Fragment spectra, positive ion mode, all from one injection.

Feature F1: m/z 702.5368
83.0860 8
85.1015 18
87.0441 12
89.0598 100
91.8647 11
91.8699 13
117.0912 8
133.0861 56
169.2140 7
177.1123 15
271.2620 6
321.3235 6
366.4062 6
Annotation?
Ion C35H76NO12+, likely [M+NH4]+ of C35H72O12; structure open. It comes off at 11.4 min.
Ranked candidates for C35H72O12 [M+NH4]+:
CCCCCCCCCCCCCOCCOCCOCCOCCOCCOCCOCCOCCOCCOCCOCCO, p=47%
CC(C)CCCCCCCCCCOCCOCCOCCOCCOCCOCCOCCOCCOCCOCCOCCO, p=4%
something else, p=49%
Annotated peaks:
177.1123: C8H17O4+
133.0861: C6H13O3+
117.0912: C6H13O2+
89.0598: C4H9O2+
87.0441: C4H7O2+
85.1015: C6H13+
83.0860: C6H11+

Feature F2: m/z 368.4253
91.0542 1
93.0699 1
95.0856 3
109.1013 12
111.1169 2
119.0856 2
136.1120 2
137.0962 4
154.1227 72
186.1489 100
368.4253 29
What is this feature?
Ion formula probably C25H54N+. This spectrum alone may not be enough to confirm it. Some main peaks are unassigned, so the spectrum may be mixed. It comes off at 11.4 min.

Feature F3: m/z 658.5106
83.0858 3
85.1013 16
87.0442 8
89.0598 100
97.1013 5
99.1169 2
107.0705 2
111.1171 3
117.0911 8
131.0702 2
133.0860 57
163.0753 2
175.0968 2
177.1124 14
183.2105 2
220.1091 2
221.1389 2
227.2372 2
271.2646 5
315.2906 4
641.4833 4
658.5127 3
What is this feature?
Tentatively C13-Alcohol-10-ethoxylate, CCCCCCCCCCCCCOCCOCCOCCOCCOCCOCCOCCOCCOCCOCCO or a related isomer (C33H68O11, [M+NH4]+). Class: Organooxygen compounds. It comes off at 11.4 min.
Ranked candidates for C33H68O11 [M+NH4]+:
C13-Alcohol-10-ethoxylate, CCCCCCCCCCCCCOCCOCCOCCOCCOCCOCCOCCOCCOCCOCCO, p=41%
CC(C)CCCCCCCCCCOCCOCCOCCOCCOCCOCCOCCOCCOCCOCCO, p=5%
something else, p=54%
Annotated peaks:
658.5127: precursor
177.1124: C8H17O4+
133.0860: C6H13O3+
117.0911: C6H13O2+
97.1013: C7H13+
89.0598: C4H9O2+
87.0442: C4H7O2+
85.1013: C6H13+

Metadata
Source given for the study: environmental samples
Instrument: Q Exactive
Run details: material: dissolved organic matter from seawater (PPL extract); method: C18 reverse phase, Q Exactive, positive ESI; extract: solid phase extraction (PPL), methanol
Study: Lab ETNP 2017 and 2018
